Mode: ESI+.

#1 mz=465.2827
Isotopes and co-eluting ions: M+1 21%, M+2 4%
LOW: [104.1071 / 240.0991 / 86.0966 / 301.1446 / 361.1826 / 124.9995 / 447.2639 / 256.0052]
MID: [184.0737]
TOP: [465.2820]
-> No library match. Formula: undetermined. Small ions: 104.1071 C5H14NO+, 86.0966 C5H12N+. Commonly read as 104.1071 (choline), though other structures fit. tR 15.7 min. CE 32.

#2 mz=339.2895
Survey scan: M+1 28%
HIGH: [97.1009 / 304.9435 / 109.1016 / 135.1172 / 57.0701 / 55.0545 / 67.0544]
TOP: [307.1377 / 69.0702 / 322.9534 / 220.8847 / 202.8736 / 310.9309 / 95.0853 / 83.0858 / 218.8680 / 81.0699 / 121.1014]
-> Ion formula probably C21H39O3+. Possibly formed in the source. (p = 0.71). tR 15.7 min. CE 32.
Annotated peaks: 135.1172 C10H15+; 121.1014 C9H13+; 109.1016 C8H13+; 97.1009 C7H13+; 95.0853 C7H11+; 83.0858 C6H11+; 81.0699 C6H9+; 69.0702 C5H9+; 67.0544 C5H7+; 57.0701 C4H9+; 55.0545 C4H7+

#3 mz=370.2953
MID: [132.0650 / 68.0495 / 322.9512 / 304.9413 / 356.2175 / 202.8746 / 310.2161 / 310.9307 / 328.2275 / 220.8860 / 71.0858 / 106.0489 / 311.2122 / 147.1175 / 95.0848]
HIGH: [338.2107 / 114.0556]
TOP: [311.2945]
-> A weak lead: MG 16:1, C19H36O4, [M+CH3CN+H]+. This ion alone may not settle the call. (p = 0.56) The spectrum may be mixed. tR 15.8 min. CE 32.
Annotated peaks: 311.2945 C20H39O2+ (CHNO2 lost); 147.1175 C11H15+; 132.0650 C5H10NO3+; 114.0556 C5H8NO2+; 95.0848 C7H11+; 71.0858 C5H11+; 68.0495 C4H6N+

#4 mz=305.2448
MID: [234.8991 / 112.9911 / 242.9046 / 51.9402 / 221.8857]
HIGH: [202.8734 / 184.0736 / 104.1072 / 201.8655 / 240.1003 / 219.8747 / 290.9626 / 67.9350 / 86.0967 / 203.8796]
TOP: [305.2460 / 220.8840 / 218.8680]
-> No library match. Formula: undetermined. Small ions: 104.1072 C5H14NO+, 86.0967 C5H12N+. Commonly read as 104.1072 (choline), though other structures fit. The spectrum may be mixed. tR 15.8 min. CE 32.

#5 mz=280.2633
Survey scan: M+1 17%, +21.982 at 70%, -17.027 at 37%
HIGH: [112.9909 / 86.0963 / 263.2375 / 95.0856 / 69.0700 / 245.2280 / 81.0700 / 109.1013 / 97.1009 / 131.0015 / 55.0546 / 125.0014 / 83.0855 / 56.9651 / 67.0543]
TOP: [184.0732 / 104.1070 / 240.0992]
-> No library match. Formula: undetermined. Precursor loses NH3 to 263.2375. Small ions: 109.1013 C8H13+, 104.1070 C5H14NO+, 97.1009 C7H13+, 95.0856 C7H11+, 86.0963 C5H12N+, 83.0855 C6H11+, 81.0700 C6H9+, 69.0700 C5H9+, 67.0543 C5H7+, 55.0546 C4H7+. Commonly read as 104.1070 (choline), though other structures fit. tR 15.8 min. CE 32.

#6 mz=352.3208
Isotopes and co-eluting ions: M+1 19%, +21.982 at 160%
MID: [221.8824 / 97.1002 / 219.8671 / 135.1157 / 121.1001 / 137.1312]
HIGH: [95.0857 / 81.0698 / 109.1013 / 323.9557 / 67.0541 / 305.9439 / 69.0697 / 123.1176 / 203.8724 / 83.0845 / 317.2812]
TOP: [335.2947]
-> C22H42NO2+; most likely C22H38O2 as [M+NH4]+. No structure assigned. Likely class: Fatty Acyls. (p = 0.87). tR 15.8 min. CE 32.
Annotated peaks: 335.2947 C22H39O2+ (NH3 lost); 123.1176 C9H15+; 109.1013 C8H13+; 95.0857 C7H11+; 81.0698 C6H9+; 69.0697 C5H9+; 67.0541 C5H7+

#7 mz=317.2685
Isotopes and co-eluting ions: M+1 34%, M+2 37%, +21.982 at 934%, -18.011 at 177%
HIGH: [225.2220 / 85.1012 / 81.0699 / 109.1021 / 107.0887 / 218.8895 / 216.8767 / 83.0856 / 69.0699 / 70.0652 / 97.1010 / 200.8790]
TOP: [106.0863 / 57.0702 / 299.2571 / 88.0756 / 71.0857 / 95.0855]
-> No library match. Formula: undetermined. Precursor loses H2O to 299.2571. Small ions: 106.0863 C4H12NO2+, 97.1010 C7H13+, 95.0855 C7H11+, 88.0756 C4H10NO+, 85.1012 C6H13+, 83.0856 C6H11+, 81.0699 C6H9+, 71.0857 C5H11+, 70.0652 C4H8N+, 69.0699 C5H9+, 57.0702 C4H9+. Commonly read as 70.0652 (proline immonium), though other structures fit. tR 15.9 min. CE 32.

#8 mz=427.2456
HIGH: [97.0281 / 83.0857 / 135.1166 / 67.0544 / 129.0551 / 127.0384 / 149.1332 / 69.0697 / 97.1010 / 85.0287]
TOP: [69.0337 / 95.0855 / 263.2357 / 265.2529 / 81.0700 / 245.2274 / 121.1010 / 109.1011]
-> C24H36NaO5+; most likely C24H36O5 as [M+Na]+. No structure assigned. Likely class: Benzene and substituted derivatives. A better scan would help confirm this. (p = 0.91) The spectrum may be mixed. tR 15.9 min. CE 32.
Chance of each structure for C24H36O5 [M+Na]+: CCCCC(CC)COC(=O)c1ccccc1C(=O)OCC(CC)CCC(C)=O (in silico) (0.08); 2-O-octanoyl 1-O-octyl benzene-1,2-dicarboxylate, CCCCCCCCOC(=O)c1ccccc1C(=O)OC(=O)CCCCCCC (0.04); none of these (0.88)
Annotated peaks: 265.2529 C18H33O+; 263.2357 C16H32NaO+; 245.2274 C18H29+; 149.1332 C11H17+; 135.1166 C10H15+; 129.0551 C6H9O3+; 127.0384 C6H7O3+; 121.1010 C9H13+; 109.1011 C8H13+; 97.1010 C7H13+; 97.0281 C5H5O2+; 95.0855 C7H11+; 85.0287 C4H5O2+; 83.0857 C6H11+; 81.0700 C6H9+; 69.0697 C5H9+; 69.0337 C4H5O+; 67.0544 C5H7+

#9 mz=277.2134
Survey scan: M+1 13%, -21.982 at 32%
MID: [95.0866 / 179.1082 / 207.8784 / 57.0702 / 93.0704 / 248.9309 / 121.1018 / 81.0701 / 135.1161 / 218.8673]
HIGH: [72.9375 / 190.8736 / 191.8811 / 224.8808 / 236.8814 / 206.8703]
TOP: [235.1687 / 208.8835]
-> Ion formula probably C18H29O2+. tR 15.9 min. CE 32.

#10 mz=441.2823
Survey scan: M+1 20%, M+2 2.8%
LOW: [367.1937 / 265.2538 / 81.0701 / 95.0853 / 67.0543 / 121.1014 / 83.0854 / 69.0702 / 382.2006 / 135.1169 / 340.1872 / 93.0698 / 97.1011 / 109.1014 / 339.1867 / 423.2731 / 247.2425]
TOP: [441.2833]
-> C22H42NaO7+; most likely C22H42O7 as [M+Na]+. No structure assigned. This ion alone may not settle the call. (p = 0.92). tR 15.9 min. CE 32.
Annotated peaks: 441.2833 C22H42NaO7+ precursor; 423.2731 C22H40NaO6+ (H2O lost); 265.2538 C18H33O+; 247.2425 C18H31+; 135.1169 C10H15+; 121.1014 C9H13+; 109.1014 C8H13+; 97.1011 C7H13+; 95.0853 C7H11+; 93.0698 C7H9+; 83.0854 C6H11+; 81.0701 C6H9+; 69.0702 C5H9+; 67.0543 C5H7+

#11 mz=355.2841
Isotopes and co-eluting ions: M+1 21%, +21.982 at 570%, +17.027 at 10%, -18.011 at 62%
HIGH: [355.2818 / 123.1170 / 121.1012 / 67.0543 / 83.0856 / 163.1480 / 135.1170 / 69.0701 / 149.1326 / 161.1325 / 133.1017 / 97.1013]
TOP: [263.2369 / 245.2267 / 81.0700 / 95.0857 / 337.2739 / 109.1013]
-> C21H39O4+; most likely C21H38O4 as [M+H]+. No structure assigned. (p = 0.97). tR 16.0 min. CE 32.
Annotated peaks: 355.2818 C21H39O4+ precursor; 337.2739 C21H37O3+ (H2O lost); 263.2369 C18H31O+ (C3H8O3 lost); 245.2267 C18H29+; 163.1480 C12H19+; 161.1325 C12H17+; 149.1326 C11H17+; 135.1170 C10H15+; 133.1017 C10H13+; 123.1170 C9H15+; 121.1012 C9H13+; 109.1013 C8H13+; 97.1013 C7H13+; 95.0857 C7H11+; 83.0856 C6H11+; 81.0700 C6H9+; 69.0701 C5H9+; 67.0543 C5H7+

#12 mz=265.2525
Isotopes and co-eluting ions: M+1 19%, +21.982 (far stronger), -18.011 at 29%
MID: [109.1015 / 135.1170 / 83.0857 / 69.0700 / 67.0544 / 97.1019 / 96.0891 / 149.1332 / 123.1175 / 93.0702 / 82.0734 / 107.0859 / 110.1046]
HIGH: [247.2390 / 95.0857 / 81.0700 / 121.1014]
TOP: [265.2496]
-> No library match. Formula: undetermined. Small ions: 149.1332 C11H17+, 135.1170 C10H15+, 123.1175 C9H15+, 121.1014 C9H13+, 109.1015 C8H13+, 107.0859 C8H11+, 95.0857 C7H11+, 93.0702 C7H9+, 83.0857 C6H11+, 81.0700 C6H9+, 69.0700 C5H9+, 67.0544 C5H7+. tR 16.0 min. CE 32.

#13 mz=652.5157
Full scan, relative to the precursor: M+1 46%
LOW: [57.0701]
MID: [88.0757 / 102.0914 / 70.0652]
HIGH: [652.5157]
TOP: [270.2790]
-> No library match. Tentative formulas, best first: C38H70NO7+, score 0.90. Top candidate: [M+H]+ of C38H69NO7. Under C38H70NO7+: fragment formulas: 270.2790 C17H36NO+, 102.0914 C5H12NO+, 88.0757 C4H10NO+, 70.0652 C4H8N+. tR 16.0 min. CE 32.

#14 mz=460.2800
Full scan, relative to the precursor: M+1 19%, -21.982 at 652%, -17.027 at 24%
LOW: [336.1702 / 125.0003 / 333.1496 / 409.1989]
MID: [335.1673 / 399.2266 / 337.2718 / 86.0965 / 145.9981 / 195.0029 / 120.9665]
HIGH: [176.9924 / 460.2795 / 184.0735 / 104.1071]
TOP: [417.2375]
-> A weak lead: LPE O-16:1, C21H44NO6P, [M+Na]+. (p = 0.52). tR 16.0 min. CE 32.
Annotated peaks: 460.2795 C21H44NNaO6P+ precursor; 417.2375 C19H39NaO6P+ (C2H5N lost); 399.2266 C19H37NaO5P+ (C2H7NO lost); 337.2718 C19H38NaO3+; 195.0029 C3H9NaO6P+; 176.9924 C3H7NaO5P+; 145.9981 C2H6NNaO3P+; 104.1071 C5H14NO+; 86.0965 C5H12N+

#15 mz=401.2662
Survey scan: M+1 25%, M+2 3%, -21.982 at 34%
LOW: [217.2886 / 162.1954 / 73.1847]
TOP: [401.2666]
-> The ion is C23H38NaO4+. This ion alone may not settle the call. tR 16.0 min. CE 32.

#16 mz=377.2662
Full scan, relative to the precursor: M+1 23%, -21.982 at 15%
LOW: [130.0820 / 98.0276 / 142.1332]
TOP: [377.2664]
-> The ion is C21H38NaO4+. This ion alone may not settle the call. tR 16.0 min. CE 32.

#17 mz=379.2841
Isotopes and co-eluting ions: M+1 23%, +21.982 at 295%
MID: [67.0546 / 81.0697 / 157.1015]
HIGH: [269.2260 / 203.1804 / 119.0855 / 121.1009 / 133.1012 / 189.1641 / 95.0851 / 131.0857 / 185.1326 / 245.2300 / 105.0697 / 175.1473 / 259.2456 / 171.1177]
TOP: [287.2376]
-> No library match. Formula: undetermined. Small ions: 157.1015 C12H13+, 133.1012 C10H13+, 131.0857 C10H11+, 121.1009 C9H13+, 119.0855 C9H11+, 105.0697 C8H9+, 95.0851 C7H11+, 81.0697 C6H9+, 67.0546 C5H7+. tR 16.0 min. CE 32.

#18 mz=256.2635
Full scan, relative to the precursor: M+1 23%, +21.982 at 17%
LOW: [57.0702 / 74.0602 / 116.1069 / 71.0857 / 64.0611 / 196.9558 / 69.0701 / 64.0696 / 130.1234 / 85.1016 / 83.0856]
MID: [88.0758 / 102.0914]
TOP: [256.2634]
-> Likely Palmitamide, CCCCCCCCCCCCCCCC(N)=O or a close isomer (C16H33NO, [M+H]+). (p = 0.87). tR 16.0 min. CE 32.
Chance of each structure for C16H33NO [M+H]+: Palmitamide, CCCCCCCCCCCCCCCC(N)=O (0.87); none of these (0.13)
Annotated peaks: 256.2634 C16H34NO+ precursor; 130.1234 C7H16NO+; 116.1069 C6H14NO+; 102.0914 C5H12NO+; 88.0758 C4H10NO+; 85.1016 C6H13+; 83.0856 C6H11+; 74.0602 C3H8NO+; 71.0857 C5H11+; 69.0701 C5H9+; 57.0702 C4H9+

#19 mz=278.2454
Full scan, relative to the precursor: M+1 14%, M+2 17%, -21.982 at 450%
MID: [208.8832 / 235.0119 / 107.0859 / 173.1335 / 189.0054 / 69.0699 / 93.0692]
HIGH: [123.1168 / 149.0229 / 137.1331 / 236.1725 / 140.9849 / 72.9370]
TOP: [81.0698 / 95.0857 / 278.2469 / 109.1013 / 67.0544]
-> Likely Palmitamide, CCCCCCCCCCCCCCCC(N)=O or a close isomer (C16H33NO, [M+Na]+). Likely class: Fatty Acyls. This ion alone may not settle the call. (p = 0.82). tR 16.0 min. CE 32.
Annotated peaks: 278.2469 C16H33NNaO+ precursor; 137.1331 C10H17+; 123.1168 C9H15+; 109.1013 C8H13+; 107.0859 C8H11+; 95.0857 C7H11+; 93.0692 C7H9+; 81.0698 C6H9+; 69.0699 C5H9+; 67.0544 C5H7+

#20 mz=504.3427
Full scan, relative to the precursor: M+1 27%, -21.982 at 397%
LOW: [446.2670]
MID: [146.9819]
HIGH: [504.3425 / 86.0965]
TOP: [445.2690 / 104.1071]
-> A weak lead: LPC O-16:0, C24H52NO6P, [M+Na]+. (p = 0.64). tR 16.0 min. CE 32.
Annotated peaks: 504.3425 C24H52NNaO6P+ precursor; 445.2690 C21H43NaO6P+ (C3H9N lost); 146.9819 C2H5NaO4P+; 104.1071 C5H14NO+; 86.0965 C5H12N+

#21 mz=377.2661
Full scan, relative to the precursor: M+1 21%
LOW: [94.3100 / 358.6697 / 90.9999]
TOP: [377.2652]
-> The ion is C21H38NaO4+. This ion alone may not settle the call. tR 16.0 min. CE 32.

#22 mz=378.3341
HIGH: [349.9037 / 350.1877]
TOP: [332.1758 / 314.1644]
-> Ion formula probably C22H45NNaO2+. This ion alone may not settle the call. The spectrum may be mixed. tR 16.1 min. CE 32.

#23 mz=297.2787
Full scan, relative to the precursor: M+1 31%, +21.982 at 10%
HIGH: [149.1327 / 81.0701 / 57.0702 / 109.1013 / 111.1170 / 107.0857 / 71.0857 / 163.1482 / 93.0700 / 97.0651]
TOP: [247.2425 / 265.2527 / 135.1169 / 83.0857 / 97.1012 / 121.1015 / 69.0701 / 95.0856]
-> C19H37O2+; most likely C19H36O2 as [M+H]+. No structure assigned. Likely class: Fatty Acyls. (p = 0.83). tR 16.1 min. CE 32.
Annotated peaks: 265.2527 C18H33O+ (CH4O lost); 247.2425 C18H31+ (CH6O2 lost); 163.1482 C12H19+; 149.1327 C11H17+; 135.1169 C10H15+; 121.1015 C9H13+; 111.1170 C8H15+; 109.1013 C8H13+; 107.0857 C8H11+; 97.1012 C7H13+; 97.0651 C6H9O+; 95.0856 C7H11+; 93.0700 C7H9+; 83.0857 C6H11+; 81.0701 C6H9+; 71.0857 C5H11+; 69.0701 C5H9+; 57.0702 C4H9+

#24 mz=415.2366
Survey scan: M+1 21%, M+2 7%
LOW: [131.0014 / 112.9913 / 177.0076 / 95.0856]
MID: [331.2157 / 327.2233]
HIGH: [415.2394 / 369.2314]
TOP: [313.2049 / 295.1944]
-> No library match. Tentative formulas, best first: C19H35N4O4S+, score 0.08. Precursor loses CH2O2 to 369.2314. tR 16.1 min. CE 32.

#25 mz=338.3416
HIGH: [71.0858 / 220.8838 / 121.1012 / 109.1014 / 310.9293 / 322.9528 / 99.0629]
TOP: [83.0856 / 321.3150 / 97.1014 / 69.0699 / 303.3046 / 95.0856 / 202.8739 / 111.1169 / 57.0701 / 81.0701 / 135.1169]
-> Probably FA 22:1 amide, C22H43NO, as [M+H]+. (p = 0.83) The spectrum may be mixed. tR 16.1 min. CE 32.
Annotated peaks: 321.3150 C22H41O+ (NH3 lost); 303.3046 C22H39+ (H2O + NH3 lost); 135.1169 C10H15+; 121.1012 C9H13+; 111.1169 C8H15+; 109.1014 C8H13+; 97.1014 C7H13+; 95.0856 C7H11+; 83.0856 C6H11+; 81.0701 C6H9+; 71.0858 C5H11+; 69.0699 C5H9+; 57.0701 C4H9+

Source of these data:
Source: Homo sapiens
Mass spectrometer: Thermo Q Exactive HF-X Orbitrap
Sample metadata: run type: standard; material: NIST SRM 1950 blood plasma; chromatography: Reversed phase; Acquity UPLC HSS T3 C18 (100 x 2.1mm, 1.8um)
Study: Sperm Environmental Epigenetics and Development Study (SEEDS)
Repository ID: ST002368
